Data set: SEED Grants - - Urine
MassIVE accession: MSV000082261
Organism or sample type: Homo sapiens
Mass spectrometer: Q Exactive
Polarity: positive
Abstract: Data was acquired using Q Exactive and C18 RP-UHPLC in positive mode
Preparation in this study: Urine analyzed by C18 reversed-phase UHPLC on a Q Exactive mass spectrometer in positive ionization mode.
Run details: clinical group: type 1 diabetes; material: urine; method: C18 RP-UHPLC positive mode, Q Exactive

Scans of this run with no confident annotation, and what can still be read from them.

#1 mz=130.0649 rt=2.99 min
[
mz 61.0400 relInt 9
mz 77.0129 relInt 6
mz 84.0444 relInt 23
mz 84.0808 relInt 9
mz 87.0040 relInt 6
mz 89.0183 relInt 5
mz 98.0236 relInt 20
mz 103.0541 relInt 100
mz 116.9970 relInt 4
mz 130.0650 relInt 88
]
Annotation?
Best ion formula, uncertain: C9H8N+.

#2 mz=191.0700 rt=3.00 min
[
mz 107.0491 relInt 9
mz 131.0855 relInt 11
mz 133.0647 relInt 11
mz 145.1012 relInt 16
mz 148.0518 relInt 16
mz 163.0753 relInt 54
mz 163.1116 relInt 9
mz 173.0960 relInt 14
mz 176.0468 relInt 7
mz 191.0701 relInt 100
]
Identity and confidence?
[M+H-H2O]+ of C11H12O4; a weak lead is 3,4-Dimethoxycinnamic acid, COc1ccc(C=CC(=O)O)cc1OC or something close to it.
Chance of each structure for C11H12O4 [M+H-H2O]+: 3,4-Dimethoxycinnamic acid, COc1ccc(C=CC(=O)O)cc1OC (44%); 3,5-Dimethoxycinnamic acid, COc1cc(C=CC(=O)O)cc(OC)c1 (3%); other (53%)

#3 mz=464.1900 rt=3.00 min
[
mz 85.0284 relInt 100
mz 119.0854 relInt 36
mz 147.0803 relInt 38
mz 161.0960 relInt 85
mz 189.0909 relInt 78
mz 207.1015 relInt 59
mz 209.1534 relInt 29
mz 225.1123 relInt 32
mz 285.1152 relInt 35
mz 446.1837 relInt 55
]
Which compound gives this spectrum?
Ranked ion formulas (unconfirmed): C23H30NO9+ (82% of fragment height). By mass alone: 119.0854 C9H11+, 85.0284 C4H5O2+.

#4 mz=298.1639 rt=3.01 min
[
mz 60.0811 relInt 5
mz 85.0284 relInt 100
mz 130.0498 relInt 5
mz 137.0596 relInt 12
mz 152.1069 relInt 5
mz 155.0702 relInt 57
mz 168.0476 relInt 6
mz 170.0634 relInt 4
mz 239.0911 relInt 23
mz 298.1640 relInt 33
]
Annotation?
Best ion formula, uncertain: C15H24NO5+. This scan alone may not settle the call.

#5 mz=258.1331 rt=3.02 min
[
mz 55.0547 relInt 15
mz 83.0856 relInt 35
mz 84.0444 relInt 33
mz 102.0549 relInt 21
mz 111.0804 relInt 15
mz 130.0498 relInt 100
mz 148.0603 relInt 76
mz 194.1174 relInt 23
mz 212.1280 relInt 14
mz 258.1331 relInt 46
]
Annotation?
[M+H]+ of C12H19NO5; a weak lead is 2-[[(E)-hept-2-enoyl]amino]pentanedioic acid, CCCCC=CC(=O)NC(CCC(=O)O)C(=O)O or something close to it.
Chance of each structure for C12H19NO5 [M+H]+: 2-[[(E)-hept-2-enoyl]amino]pentanedioic acid, CCCCC=CC(=O)NC(CCC(=O)O)C(=O)O (41%); 2-(cyclohexanecarbonylamino)pentanedioic acid, O=C(O)CCC(NC(=O)C1CCCCC1)C(=O)O (5%); other (54%)

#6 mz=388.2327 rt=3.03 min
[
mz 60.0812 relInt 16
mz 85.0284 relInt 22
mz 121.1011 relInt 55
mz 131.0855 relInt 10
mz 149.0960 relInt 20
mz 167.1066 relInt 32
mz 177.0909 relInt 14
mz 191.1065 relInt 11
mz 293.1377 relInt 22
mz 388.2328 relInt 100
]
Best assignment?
Fragments: 167.1066 C10H15O2+, 121.1011 C9H13+, 85.0284 C4H5O2+. Tentatively the lipid CAR 12:2;O3 (C19H33NO7, [M+H]+).

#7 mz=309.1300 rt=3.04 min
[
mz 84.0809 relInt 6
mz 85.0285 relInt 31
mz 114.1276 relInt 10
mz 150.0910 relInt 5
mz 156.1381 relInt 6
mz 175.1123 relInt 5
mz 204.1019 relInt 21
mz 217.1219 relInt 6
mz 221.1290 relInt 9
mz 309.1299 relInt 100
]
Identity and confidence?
By mass alone: 156.1381 C9H18NO+, 150.0910 C9H12NO+, 85.0285 C4H5O2+, 84.0809 C5H10N+. Commonly read as 84.0809 (lysine or pipecolate immonium), though other structures fit.

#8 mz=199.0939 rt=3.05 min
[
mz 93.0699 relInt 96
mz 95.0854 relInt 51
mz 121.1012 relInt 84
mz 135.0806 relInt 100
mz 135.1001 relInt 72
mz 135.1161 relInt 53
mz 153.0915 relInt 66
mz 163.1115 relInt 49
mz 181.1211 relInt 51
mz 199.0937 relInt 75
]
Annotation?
No annotation.

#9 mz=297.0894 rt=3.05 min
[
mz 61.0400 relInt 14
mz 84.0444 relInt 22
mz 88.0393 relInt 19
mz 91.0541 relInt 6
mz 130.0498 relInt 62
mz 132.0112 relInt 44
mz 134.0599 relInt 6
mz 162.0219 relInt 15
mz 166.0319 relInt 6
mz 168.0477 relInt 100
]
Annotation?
Ranked ion formulas (unconfirmed): C13H17N2O4S+ (94% of fragment height). Precursor loses C5H7NO3 to 168.0477. By mass alone: 130.0498 C5H8NO3+, 91.0541 C7H7+, 88.0393 C3H6NO2+, 84.0444 C4H6NO+. Commonly read as 84.0444 (glutamate or glutamine fragment), though other structures fit.

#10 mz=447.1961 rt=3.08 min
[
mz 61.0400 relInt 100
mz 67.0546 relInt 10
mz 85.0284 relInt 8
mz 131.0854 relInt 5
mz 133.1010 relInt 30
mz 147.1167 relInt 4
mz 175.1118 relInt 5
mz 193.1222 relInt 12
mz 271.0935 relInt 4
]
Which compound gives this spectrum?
Ion C19H31N2O10+, likely [M+H]+ of C19H30N2O10; structure open. Class: Carboxylic acids and derivatives. This scan alone may not settle the call.

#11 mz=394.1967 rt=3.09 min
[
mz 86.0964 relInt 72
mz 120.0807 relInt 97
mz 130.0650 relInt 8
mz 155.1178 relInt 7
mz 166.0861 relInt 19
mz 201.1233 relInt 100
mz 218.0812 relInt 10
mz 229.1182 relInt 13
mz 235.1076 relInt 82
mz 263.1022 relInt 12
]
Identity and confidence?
[M+H]+ of C19H27N3O6; a weak lead is Leu-Phe-Asp, CC(C)CC(N)C(=O)NC(Cc1ccccc1)C(=O)NC(CC(=O)O)C(=O)O or something close to it.

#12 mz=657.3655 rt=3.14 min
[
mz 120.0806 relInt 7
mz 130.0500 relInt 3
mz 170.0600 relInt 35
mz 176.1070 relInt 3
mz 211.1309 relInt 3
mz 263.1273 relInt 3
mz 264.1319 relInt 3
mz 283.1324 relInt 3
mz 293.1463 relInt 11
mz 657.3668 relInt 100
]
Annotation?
By mass alone: 130.0500 C5H8NO3+, 120.0806 C8H10N+. Commonly read as 120.0806 (phenylalanine immonium), though other structures fit.

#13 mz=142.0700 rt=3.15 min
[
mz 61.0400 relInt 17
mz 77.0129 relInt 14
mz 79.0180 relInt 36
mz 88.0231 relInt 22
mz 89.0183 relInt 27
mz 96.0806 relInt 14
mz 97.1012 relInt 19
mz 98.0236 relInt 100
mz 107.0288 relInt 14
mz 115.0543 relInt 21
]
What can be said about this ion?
By mass alone: 96.0806 C6H10N+.

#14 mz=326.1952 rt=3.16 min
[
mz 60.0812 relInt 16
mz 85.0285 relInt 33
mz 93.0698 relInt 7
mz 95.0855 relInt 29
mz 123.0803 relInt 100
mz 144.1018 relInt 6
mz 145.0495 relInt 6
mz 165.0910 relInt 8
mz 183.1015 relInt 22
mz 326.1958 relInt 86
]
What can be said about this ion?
Tentatively the lipid CAR 10:3;O (C17H27NO5, [M+H]+).

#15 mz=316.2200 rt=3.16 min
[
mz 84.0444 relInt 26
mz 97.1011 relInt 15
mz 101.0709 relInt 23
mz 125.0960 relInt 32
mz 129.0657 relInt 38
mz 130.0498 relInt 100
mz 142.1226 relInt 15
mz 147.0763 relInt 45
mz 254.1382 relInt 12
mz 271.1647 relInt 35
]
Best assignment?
By mass alone: 101.0709 C4H9N2O+, 97.1011 C7H13+, 84.0444 C4H6NO+. Commonly read as 84.0444 (glutamate or glutamine fragment), though other structures fit.
